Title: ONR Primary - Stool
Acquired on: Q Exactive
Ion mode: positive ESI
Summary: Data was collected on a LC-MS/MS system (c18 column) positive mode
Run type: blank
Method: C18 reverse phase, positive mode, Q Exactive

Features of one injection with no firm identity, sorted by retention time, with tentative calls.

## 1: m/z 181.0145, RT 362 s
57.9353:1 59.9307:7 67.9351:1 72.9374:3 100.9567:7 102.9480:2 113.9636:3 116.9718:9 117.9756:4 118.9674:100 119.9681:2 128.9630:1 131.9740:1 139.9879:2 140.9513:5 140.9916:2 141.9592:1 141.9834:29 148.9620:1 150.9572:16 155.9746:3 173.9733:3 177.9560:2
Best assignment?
Reads as inorganic or metal-containing ion. Estimated probability 0.80.

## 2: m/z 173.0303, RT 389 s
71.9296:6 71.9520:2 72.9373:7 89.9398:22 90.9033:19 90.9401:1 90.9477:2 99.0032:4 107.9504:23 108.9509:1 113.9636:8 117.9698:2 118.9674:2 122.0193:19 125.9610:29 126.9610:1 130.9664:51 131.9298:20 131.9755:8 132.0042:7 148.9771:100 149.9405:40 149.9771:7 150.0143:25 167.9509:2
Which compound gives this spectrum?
Reads as inorganic or metal-containing ion. Estimated probability 0.80.

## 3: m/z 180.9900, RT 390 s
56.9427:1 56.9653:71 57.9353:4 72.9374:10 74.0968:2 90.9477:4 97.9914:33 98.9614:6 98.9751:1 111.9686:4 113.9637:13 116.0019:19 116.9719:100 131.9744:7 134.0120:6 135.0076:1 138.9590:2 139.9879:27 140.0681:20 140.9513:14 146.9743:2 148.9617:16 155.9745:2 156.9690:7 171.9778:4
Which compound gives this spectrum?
Reads as inorganic or metal-containing ion. Estimated probability 0.80.

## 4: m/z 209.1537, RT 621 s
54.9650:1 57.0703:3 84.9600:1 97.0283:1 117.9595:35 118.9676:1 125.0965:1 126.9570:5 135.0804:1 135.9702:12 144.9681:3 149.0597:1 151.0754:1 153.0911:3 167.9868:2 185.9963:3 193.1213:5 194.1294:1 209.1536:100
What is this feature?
Tentative composition C13H21O2+. Another ion of the same compound would help confirm this.

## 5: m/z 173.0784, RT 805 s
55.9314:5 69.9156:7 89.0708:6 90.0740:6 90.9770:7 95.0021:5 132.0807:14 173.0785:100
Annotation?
Tentative composition C6H14NaO4+. This spectrum alone may not be enough to confirm it.

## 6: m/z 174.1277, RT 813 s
63.9088:4 132.0809:21[C9H10N+] 140.1723:5 145.0883:7[C10H11N+•] 159.1041:6[C11H13N+•] 166.8445:5 174.1275:100[C12H16N+ precursor]
Identity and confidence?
Tentatively 2,2,4-Trimethyl-1,2-dihydroquinoline, CC1=CC(C)(C)Nc2ccccc21 (C12H15N, [M+H]+). Estimated probability 0.61.
Structure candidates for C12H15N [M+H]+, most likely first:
- 61% 2,2,4-Trimethyl-1,2-dihydroquinoline, CC1=CC(C)(C)Nc2ccccc21
- 39% other

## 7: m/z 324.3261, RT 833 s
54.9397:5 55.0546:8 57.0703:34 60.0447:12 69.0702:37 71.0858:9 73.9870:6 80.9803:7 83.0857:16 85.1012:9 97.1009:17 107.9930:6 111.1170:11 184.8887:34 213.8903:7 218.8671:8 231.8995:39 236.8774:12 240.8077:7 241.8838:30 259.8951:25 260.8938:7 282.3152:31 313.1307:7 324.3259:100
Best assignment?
The ion is C21H42NO+. This scan alone may not settle the call.

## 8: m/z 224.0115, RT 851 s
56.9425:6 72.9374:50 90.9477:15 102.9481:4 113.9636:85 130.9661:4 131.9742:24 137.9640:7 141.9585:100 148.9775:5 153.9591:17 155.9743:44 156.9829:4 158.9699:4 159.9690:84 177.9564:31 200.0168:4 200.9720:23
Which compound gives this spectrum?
Reads as inorganic or metal-containing ion. Estimated probability 0.80.
